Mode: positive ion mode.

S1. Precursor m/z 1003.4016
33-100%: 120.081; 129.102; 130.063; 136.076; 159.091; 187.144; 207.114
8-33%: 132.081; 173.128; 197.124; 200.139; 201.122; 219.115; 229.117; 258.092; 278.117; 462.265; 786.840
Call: By mass alone: 159.091 C10H11N2+, 136.076 C8H10NO+, 132.081 C9H10N+. No formula scored well. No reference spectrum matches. Retention time: 410 s.

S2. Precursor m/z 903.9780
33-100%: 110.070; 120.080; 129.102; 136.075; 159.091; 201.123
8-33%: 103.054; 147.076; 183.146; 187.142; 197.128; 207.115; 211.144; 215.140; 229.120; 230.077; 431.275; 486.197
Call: By mass alone: 159.091 C10H11N2+, 147.076 C5H11N2O3+, 103.054 C8H7+. No formula scored well. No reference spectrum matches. Retention time: 412 s.

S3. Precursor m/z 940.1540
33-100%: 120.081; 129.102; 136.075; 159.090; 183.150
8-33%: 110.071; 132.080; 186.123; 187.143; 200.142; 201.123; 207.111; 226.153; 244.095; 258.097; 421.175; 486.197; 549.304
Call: By mass alone: 132.080 C9H10N+. No formula scored well. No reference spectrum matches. Retention time: 415 s.

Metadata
Sample origin: Mus musculus
Acquired on: maXis
Preparation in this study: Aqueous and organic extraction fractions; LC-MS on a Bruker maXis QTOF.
Extract: aqueous
Study: Mouse dataset
